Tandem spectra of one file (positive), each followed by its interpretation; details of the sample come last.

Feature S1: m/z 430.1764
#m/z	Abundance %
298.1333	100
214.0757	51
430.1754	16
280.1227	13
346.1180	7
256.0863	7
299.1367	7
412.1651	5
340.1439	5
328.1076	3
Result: Losses from the precursor: C5H8O4 to 298.1333. Retention 3.2 min.

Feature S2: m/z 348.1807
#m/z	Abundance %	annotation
298.1438	100	C18H20NO3+ (CH6O2 lost)
316.1544	31	C18H22NO4+ (CH4O lost)
162.0914	24	C10H12NO+
176.1070	17	C11H14NO+
283.1204	15	C17H17NO3+•
186.0914	14	C12H12NO+
299.1472	11
187.0997	6
214.1227	5	C14H16NO+
242.1176	5	C15H16NO2+
272.1645	4	C17H22NO2+ (C2H4O3 lost)
317.1575	4
260.1281	3
280.1334	3
270.1487	2
Result: Likely formula C19H25NO5 ([M+H]+, ion C19H26NO5+). Estimated probability 0.74. Retention 3.2 min.

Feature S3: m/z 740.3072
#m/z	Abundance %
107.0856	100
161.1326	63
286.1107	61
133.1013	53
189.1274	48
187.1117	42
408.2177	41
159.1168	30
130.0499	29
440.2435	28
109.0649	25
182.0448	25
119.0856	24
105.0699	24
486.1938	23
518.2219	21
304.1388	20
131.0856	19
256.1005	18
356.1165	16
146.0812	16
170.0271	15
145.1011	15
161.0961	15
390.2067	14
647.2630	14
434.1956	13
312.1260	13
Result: Low-mass fragments fit 161.1326 C12H17+, 159.1168 C12H15+, 146.0812 C6H12NO3+, 145.1011 C11H13+, 133.1013 C10H13+, 131.0856 C10H11+, 130.0499 C5H8NO3+, 119.0856 C9H11+, 109.0649 C7H9O+, 107.0856 C8H11+, 105.0699 C8H9+. Retention 3.2 min.

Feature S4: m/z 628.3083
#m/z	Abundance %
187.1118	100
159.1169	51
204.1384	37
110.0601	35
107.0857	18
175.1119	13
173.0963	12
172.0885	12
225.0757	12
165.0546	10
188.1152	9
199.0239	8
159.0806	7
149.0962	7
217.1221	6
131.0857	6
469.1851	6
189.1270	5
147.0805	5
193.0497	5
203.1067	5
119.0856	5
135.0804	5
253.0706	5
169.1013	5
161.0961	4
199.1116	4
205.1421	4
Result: Low-mass fragments fit 159.1169 C12H15+, 149.0962 C10H13O+, 131.0857 C10H11+, 110.0601 C6H8NO+, 107.0857 C8H11+. Retention 3.2 min.

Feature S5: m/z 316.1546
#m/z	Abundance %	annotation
298.1438	100	C18H20NO3+ (H2O lost)
185.0922	66
316.1527	36	C18H22NO4+ precursor
162.0915	34	C10H12NO+
176.1070	21	C11H14NO+
160.1123	17	C11H14N+
283.1201	15	C17H17NO3+•
186.0909	14	C12H12NO+
229.1337	14
240.1019	12	C15H14NO2+ (C3H8O2 lost)
299.1488	11
217.0974	10
298.1951	10
212.1068	10	C14H14NO+
259.1840	9
242.1180	9	C15H16NO2+ (C3H6O2 lost)
241.0969	9
214.1225	9	C14H16NO+
257.1284	8
258.1126	8	C15H16NO3+ (C3H6O lost)
109.1013	7	C8H13+
137.0961	7	C9H13O+
109.0649	6	C7H9O+
123.0804	6	C8H11O+
281.1382	5
267.1526	5
204.1017	5	C12H14NO2+
158.0449	5	C6H8NO4+
Result: Likely formula C18H21NO4 ([M+H]+, ion C18H22NO4+). Estimated probability 0.71. Retention 3.2 min.

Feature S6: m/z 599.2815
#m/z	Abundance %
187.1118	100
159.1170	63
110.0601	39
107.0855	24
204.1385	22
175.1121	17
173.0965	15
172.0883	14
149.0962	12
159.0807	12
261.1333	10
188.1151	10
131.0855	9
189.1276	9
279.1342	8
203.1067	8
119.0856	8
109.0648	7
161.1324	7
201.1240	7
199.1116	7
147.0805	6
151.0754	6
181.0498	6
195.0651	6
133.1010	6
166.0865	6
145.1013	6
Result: Low-mass fragments fit 161.1324 C12H17+, 159.1170 C12H15+, 149.0962 C10H13O+, 145.1013 C11H13+, 133.1010 C10H13+, 131.0855 C10H11+, 119.0856 C9H11+, 110.0601 C6H8NO+, 109.0648 C7H9O+, 107.0855 C8H11+. Formula candidates: C28H43N2O12+ 0.23. Retention 3.2 min.

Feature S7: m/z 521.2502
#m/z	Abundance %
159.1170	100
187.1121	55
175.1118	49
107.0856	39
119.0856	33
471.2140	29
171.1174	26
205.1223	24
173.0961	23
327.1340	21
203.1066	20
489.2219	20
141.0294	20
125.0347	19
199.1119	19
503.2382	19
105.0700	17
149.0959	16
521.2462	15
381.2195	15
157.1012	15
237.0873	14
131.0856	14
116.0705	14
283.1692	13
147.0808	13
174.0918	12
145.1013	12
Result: Losses from the precursor: H2O to 503.2382. Low-mass fragments fit 171.1174 C13H15+, 159.1170 C12H15+, 157.1012 C12H13+, 145.1013 C11H13+, 141.0294 C5H5N2O3+, 131.0856 C10H11+, 125.0347 C5H5N2O2+, 119.0856 C9H11+, 116.0705 C5H10NO2+, 107.0856 C8H11+, 105.0700 C8H9+. Formula candidates: C26H37N2O9+ 0.42; C27H41N2O4S2+ 0.09. Retention 3.2 min.

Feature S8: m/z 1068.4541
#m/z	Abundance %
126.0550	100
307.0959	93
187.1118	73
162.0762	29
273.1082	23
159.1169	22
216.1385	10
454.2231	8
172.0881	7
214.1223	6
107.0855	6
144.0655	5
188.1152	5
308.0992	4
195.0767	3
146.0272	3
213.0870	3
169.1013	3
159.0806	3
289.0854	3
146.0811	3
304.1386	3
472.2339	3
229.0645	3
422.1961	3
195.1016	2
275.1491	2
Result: Low-mass fragments fit 159.1169 C12H15+, 144.0655 C6H10NO3+, 126.0550 C6H8NO2+, 107.0855 C8H11+. Retention 3.2 min.

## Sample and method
Organism: Streptomyces sp.
MS platform: Q Exactive
Sample: extract: methanol; medium: ISP-2 agar; method: C18 reversed phase, positive mode DDA, Q Exactive; material: culture extract; time: 14 days
Study: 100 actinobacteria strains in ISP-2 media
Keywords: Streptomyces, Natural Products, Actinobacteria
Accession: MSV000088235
